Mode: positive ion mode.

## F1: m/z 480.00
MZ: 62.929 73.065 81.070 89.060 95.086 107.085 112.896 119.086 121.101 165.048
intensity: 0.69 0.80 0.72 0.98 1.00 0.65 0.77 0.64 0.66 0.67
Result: Reads as inorganic or metal-containing ion. A better scan would help confirm this. Confidence 0.78. It comes off at 1521 s.

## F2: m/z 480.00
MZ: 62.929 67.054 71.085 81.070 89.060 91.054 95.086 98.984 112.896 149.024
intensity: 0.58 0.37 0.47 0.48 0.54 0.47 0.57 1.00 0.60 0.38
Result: Reads as inorganic or metal-containing ion. A better scan would help confirm this. Confidence 0.78. It comes off at 1519 s.

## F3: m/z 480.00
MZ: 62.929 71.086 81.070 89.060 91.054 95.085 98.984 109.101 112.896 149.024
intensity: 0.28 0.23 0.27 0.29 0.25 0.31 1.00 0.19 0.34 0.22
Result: Reads as inorganic or metal-containing ion. A better scan would help confirm this. Confidence 0.78. It comes off at 1518 s.

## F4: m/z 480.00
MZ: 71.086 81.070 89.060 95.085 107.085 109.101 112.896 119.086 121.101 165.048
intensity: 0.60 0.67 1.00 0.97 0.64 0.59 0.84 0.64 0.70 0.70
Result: Reads as inorganic or metal-containing ion. A better scan would help confirm this. Confidence 0.78. It comes off at 1521 s.

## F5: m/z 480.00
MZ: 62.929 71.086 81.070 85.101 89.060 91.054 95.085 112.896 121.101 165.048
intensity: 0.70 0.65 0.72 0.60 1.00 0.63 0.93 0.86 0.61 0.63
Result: Reads as inorganic or metal-containing ion. A better scan would help confirm this. Confidence 0.78. It comes off at 1520 s.

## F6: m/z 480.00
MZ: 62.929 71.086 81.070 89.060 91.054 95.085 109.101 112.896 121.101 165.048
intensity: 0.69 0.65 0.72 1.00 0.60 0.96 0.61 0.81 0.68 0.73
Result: Reads as inorganic or metal-containing ion. A better scan would help confirm this. Confidence 0.78. It comes off at 1521 s.

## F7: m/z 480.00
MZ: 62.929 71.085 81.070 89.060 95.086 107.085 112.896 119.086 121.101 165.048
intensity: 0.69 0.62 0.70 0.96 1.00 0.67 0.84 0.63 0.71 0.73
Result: Reads as inorganic or metal-containing ion. A better scan would help confirm this. Confidence 0.78. It comes off at 1521 s.

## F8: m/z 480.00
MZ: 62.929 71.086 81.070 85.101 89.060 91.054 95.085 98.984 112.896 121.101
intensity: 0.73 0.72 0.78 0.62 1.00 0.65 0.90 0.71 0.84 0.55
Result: Reads as inorganic or metal-containing ion. A better scan would help confirm this. Confidence 0.78. It comes off at 1519 s.

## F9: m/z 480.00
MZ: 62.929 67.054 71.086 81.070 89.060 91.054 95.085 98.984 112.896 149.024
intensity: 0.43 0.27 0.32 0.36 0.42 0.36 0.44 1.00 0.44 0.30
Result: Reads as inorganic or metal-containing ion. A better scan would help confirm this. Confidence 0.78. It comes off at 1519 s.

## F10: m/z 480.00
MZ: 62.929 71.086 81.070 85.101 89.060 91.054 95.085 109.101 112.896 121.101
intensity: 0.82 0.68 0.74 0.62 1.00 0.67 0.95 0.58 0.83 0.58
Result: Reads as inorganic or metal-containing ion. A better scan would help confirm this. Confidence 0.78. It comes off at 1520 s.

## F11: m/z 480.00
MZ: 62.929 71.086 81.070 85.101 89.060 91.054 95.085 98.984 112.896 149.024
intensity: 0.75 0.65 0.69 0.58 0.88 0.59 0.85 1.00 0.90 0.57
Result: Reads as inorganic or metal-containing ion. A better scan would help confirm this. Confidence 0.78. It comes off at 1519 s.

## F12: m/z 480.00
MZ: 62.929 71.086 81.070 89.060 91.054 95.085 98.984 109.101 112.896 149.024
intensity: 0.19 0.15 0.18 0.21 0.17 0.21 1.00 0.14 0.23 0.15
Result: Reads as inorganic or metal-containing ion. A better scan would help confirm this. Confidence 0.78. It comes off at 1518 s.

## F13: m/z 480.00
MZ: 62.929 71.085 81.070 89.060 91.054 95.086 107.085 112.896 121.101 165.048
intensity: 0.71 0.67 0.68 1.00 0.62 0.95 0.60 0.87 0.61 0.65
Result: Reads as inorganic or metal-containing ion. A better scan would help confirm this. Confidence 0.78. It comes off at 1520 s.

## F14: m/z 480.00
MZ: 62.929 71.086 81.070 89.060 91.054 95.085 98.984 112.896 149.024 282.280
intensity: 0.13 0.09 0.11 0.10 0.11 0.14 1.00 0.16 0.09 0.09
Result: Reads as inorganic or metal-containing ion. A better scan would help confirm this. Confidence 0.78. It comes off at 1517 s.

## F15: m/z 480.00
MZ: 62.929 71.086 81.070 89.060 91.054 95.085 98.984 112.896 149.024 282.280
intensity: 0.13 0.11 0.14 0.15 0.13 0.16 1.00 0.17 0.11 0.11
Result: Reads as inorganic or metal-containing ion. A better scan would help confirm this. Confidence 0.78. It comes off at 1518 s.

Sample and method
Species named by the depositors: Water
Material: drinking water passive sampler extract
Method: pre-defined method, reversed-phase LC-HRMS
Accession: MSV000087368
